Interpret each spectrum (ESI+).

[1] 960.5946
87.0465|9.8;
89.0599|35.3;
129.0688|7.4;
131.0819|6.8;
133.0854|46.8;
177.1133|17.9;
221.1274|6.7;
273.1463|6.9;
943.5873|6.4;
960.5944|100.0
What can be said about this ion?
Tentatively OCCOCCOCCOCCOCCOCCOCCOCCOCCOCCOCCOCCOCCOCCOCCOCCOCCOCCOCCOCCOCCO (C42H86O22, [M+NH4]+). This scan alone may not settle the call. Confidence 0.66. Elutes at 3.4 min.
Annotated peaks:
89.0599: C4H9O2+
129.0688: C10H9+
273.1463: C17H21O3+
960.5944: C42H90NO22+ (precursor)
Possible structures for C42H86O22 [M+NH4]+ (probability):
OCCOCCOCCOCCOCCOCCOCCOCCOCCOCCOCCOCCOCCOCCOCCOCCOCCOCCOCCOCCOCCO: 0.66
something else: 0.34

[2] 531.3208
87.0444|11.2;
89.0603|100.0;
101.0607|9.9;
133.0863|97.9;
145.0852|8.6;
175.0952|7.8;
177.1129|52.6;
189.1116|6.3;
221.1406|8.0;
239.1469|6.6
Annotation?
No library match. No formula scored well. By mass alone: 89.0603 C4H9O2+, 87.0444 C4H7O2+. Commonly read as 89.0603 (polyethylene glycol unit), though other structures fit. Elutes at 3.4 min.

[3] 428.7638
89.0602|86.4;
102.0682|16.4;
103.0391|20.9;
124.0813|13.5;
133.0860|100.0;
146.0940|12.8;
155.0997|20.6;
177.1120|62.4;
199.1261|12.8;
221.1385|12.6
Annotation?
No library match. No formula scored well. By mass alone: 103.0391 C4H7O3+, 89.0602 C4H9O2+. Commonly read as 89.0602 (polyethylene glycol unit), though other structures fit. Elutes at 3.3 min.

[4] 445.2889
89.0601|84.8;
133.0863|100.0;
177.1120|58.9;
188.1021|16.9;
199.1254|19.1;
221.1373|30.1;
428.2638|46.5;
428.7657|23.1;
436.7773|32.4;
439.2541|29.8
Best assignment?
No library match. No formula scored well. By mass alone: 89.0601 C4H9O2+. Commonly read as 89.0601 (polyethylene glycol unit), though other structures fit. Elutes at 3.3 min.

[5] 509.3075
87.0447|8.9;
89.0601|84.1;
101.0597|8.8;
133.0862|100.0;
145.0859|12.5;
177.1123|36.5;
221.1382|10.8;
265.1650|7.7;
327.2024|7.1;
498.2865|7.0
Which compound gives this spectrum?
Tentative composition C26H46NaO8+. This scan alone may not settle the call. Confidence 0.79. Elutes at 3.3 min.
Annotated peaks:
87.0447: C4H7O2+
89.0601: C4H9O2+
101.0597: C5H9O2+
145.0859: C7H13O3+
177.1123: C8H17O4+
221.1382: C10H21O5+
265.1650: C12H25O6+
327.2024: C14H31O8+

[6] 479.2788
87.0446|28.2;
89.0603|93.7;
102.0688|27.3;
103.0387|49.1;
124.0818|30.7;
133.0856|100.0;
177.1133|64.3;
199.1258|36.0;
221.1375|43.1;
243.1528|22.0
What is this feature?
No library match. No formula scored well. By mass alone: 103.0387 C4H7O3+, 89.0603 C4H9O2+, 87.0446 C4H7O2+. Commonly read as 89.0603 (polyethylene glycol unit), though other structures fit. Elutes at 3.4 min.

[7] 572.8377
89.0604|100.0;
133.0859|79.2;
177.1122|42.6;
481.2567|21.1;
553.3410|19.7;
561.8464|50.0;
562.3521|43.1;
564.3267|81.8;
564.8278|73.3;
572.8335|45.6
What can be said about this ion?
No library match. No formula scored well. By mass alone: 89.0604 C4H9O2+. Commonly read as 89.0604 (polyethylene glycol unit), though other structures fit. Elutes at 3.4 min.

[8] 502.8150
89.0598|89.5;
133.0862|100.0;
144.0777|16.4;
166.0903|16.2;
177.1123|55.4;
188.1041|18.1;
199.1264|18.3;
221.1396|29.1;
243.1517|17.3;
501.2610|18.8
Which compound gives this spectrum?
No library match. No formula scored well. By mass alone: 89.0598 C4H9O2+. Commonly read as 89.0598 (polyethylene glycol unit), though other structures fit. Elutes at 3.4 min.

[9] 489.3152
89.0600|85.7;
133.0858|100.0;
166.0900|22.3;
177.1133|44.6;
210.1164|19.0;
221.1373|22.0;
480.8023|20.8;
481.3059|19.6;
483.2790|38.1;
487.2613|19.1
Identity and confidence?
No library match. No formula scored well. By mass alone: 89.0600 C4H9O2+. Commonly read as 89.0600 (polyethylene glycol unit), though other structures fit. Elutes at 3.4 min.

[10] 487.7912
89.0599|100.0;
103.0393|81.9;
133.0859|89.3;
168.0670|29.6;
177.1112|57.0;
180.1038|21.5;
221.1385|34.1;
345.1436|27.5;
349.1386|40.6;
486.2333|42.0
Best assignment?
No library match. No formula scored well. By mass alone: 103.0393 C4H7O3+, 89.0599 C4H9O2+. Commonly read as 89.0599 (polyethylene glycol unit), though other structures fit. Elutes at 3.4 min.

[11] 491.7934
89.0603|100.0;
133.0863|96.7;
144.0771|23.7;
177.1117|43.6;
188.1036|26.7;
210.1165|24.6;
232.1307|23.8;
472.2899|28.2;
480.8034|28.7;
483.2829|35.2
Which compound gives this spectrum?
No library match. No formula scored well. By mass alone: 89.0603 C4H9O2+. Commonly read as 89.0603 (polyethylene glycol unit), though other structures fit. Elutes at 3.4 min.

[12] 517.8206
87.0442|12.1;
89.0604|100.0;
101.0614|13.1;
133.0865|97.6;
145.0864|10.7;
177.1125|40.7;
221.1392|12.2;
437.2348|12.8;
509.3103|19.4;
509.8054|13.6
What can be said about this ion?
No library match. No formula scored well. By mass alone: 145.0864 C7H13O3+, 89.0604 C4H9O2+, 87.0442 C4H7O2+. Commonly read as 89.0604 (polyethylene glycol unit), though other structures fit. Elutes at 3.4 min.

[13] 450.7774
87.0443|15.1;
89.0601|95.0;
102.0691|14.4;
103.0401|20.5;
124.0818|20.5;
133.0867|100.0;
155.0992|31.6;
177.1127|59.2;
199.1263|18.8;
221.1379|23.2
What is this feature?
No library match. No formula scored well. By mass alone: 89.0601 C4H9O2+, 87.0443 C4H7O2+. Commonly read as 89.0601 (polyethylene glycol unit), though other structures fit. Elutes at 3.4 min.

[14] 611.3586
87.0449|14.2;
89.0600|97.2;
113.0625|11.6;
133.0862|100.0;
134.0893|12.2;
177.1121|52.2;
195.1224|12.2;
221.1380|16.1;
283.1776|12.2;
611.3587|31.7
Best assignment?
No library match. No formula scored well. By mass alone: 89.0600 C4H9O2+, 87.0449 C4H7O2+. Commonly read as 89.0600 (polyethylene glycol unit), though other structures fit. Elutes at 3.4 min.

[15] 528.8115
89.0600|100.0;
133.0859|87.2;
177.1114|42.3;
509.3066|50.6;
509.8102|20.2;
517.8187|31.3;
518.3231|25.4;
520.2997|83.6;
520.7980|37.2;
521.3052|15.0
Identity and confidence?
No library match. No formula scored well. By mass alone: 89.0600 C4H9O2+. Commonly read as 89.0600 (polyethylene glycol unit), though other structures fit. Elutes at 3.3 min.

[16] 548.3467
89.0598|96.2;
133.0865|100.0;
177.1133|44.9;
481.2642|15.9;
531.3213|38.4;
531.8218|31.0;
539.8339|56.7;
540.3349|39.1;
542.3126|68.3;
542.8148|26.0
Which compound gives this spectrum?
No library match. No formula scored well. Neutral losses: NH3 to 531.3213. By mass alone: 89.0598 C4H9O2+. Commonly read as 89.0598 (polyethylene glycol unit), though other structures fit. Elutes at 3.4 min.

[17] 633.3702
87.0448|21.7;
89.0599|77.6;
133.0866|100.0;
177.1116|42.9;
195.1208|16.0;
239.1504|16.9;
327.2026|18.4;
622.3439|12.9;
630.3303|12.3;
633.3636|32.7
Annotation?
Tentatively COC(=O)CCOCCOCCOCCOCCOCCOCCOCCOCCOCCOCCOCCOCCO (C28H56O15, [M+H]+). This scan alone may not settle the call. Confidence 0.62. Elutes at 3.4 min.
Annotated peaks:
87.0448: C4H7O2+
89.0599: C4H9O2+
177.1116: C8H17O4+
327.2026: C14H31O8+
Possible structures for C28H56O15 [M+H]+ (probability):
COC(=O)CCOCCOCCOCCOCCOCCOCCOCCOCCOCCOCCOCCOCCO: 0.62
something else: 0.38

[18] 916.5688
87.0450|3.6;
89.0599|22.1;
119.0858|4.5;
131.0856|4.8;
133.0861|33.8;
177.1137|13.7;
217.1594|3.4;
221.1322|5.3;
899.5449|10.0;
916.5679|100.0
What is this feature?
Tentative composition C40H86NO21+. Class: Organooxygen compounds. Confidence 0.75. Elutes at 3.4 min.
Annotated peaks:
89.0599: C4H9O2+
119.0858: C9H11+
131.0856: C10H11+
177.1137: C11H15NO+•
217.1594: C15H21O+
221.1322: C17H17+
899.5449: C40H83O21+ loss of NH3
916.5679: C40H86NO21+ (precursor)

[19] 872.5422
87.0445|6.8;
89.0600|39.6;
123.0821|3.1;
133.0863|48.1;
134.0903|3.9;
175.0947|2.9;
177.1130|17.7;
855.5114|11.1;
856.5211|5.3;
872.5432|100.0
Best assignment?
Tentatively OCCOCCOCCOCCOCCOCCOCCOCCOCCOCCOCCOCCOCCOCCOCCOCCOCCOCCOCCO (C38H78O20, [M+NH4]+). This scan alone may not settle the call. Confidence 0.66. Elutes at 3.3 min.
Annotated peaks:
87.0445: C4H7O2+
89.0600: C4H9O2+
855.5114: C38H79O20+ loss of NH3
872.5432: C38H82NO20+ (precursor)
Possible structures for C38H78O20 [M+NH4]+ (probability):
OCCOCCOCCOCCOCCOCCOCCOCCOCCOCCOCCOCCOCCOCCOCCOCCOCCOCCOCCO: 0.66
something else: 0.34

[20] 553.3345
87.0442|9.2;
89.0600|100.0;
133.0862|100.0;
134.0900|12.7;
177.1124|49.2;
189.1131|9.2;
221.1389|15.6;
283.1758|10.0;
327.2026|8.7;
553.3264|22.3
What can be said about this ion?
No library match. No formula scored well. By mass alone: 89.0600 C4H9O2+, 87.0442 C4H7O2+. Commonly read as 89.0600 (polyethylene glycol unit), though other structures fit. Elutes at 3.4 min.

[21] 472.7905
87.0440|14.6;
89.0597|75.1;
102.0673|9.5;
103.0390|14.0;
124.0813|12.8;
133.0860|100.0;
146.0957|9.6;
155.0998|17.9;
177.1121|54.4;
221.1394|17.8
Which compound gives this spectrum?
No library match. No formula scored well. By mass alone: 146.0957 C10H12N+, 103.0390 C4H7O3+, 89.0597 C4H9O2+, 87.0440 C4H7O2+. Commonly read as 89.0597 (polyethylene glycol unit), though other structures fit. Elutes at 3.4 min.

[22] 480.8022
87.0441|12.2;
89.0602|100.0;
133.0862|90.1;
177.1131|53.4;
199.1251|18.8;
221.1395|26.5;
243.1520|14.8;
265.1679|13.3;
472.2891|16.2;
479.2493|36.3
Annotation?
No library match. No formula scored well. By mass alone: 89.0602 C4H9O2+, 87.0441 C4H7O2+. Commonly read as 89.0602 (polyethylene glycol unit), though other structures fit. Elutes at 3.4 min.

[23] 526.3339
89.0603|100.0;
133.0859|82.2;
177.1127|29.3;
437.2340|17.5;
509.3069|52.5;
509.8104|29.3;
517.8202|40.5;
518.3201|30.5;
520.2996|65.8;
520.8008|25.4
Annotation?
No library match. No formula scored well. Neutral losses: NH3 to 509.3069. By mass alone: 89.0603 C4H9O2+. Commonly read as 89.0603 (polyethylene glycol unit), though other structures fit. Elutes at 3.3 min.

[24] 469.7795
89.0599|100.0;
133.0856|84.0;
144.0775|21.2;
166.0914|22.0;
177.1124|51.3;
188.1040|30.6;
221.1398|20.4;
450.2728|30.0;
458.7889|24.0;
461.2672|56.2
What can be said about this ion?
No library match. No formula scored well. By mass alone: 89.0599 C4H9O2+. Commonly read as 89.0599 (polyethylene glycol unit), though other structures fit. Elutes at 3.4 min.

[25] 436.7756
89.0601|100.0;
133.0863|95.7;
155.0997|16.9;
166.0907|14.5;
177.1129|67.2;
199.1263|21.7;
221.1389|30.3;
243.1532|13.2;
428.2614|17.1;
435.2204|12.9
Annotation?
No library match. No formula scored well. By mass alone: 89.0601 C4H9O2+. Commonly read as 89.0601 (polyethylene glycol unit), though other structures fit. Elutes at 3.3 min.

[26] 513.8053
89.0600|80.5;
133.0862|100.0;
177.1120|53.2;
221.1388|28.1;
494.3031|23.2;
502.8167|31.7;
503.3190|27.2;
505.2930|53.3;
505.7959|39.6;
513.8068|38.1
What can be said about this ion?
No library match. No formula scored well. By mass alone: 89.0600 C4H9O2+. Commonly read as 89.0600 (polyethylene glycol unit), though other structures fit. Elutes at 3.4 min.

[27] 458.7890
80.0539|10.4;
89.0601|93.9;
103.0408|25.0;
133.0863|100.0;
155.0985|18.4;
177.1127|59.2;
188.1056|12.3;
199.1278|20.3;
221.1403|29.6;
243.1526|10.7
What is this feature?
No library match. No formula scored well. By mass alone: 89.0601 C4H9O2+. Commonly read as 89.0601 (polyethylene glycol unit), though other structures fit. Elutes at 3.4 min.

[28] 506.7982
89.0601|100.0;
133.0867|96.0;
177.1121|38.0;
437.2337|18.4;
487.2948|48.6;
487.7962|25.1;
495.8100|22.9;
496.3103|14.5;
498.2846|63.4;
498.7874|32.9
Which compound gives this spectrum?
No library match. No formula scored well. By mass alone: 89.0601 C4H9O2+. Commonly read as 89.0601 (polyethylene glycol unit), though other structures fit. Elutes at 3.3 min.

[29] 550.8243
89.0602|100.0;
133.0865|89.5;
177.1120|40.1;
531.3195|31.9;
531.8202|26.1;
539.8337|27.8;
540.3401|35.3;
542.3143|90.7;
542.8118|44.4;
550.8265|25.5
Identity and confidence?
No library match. No formula scored well. By mass alone: 89.0602 C4H9O2+. Commonly read as 89.0602 (polyethylene glycol unit), though other structures fit. Elutes at 3.4 min.

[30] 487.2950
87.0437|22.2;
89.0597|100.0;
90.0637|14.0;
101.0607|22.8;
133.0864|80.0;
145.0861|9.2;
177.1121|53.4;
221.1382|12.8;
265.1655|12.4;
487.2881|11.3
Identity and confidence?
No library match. No formula scored well. By mass alone: 145.0861 C7H13O3+, 89.0597 C4H9O2+, 87.0437 C4H7O2+. Commonly read as 89.0597 (polyethylene glycol unit), though other structures fit. Elutes at 3.3 min.

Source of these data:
Organism or sample type: Homo sapiens
Instrument: maXis impact HD
Preparation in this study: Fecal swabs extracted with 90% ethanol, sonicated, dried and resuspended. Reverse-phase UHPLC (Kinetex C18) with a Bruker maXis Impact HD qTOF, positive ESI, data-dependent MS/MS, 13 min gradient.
Material: stool (fecal swab)
Extract: 90% ethanol-water
Method: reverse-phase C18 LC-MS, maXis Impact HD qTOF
Data set: American Gut Phase 1 - Metabolomics
MassIVE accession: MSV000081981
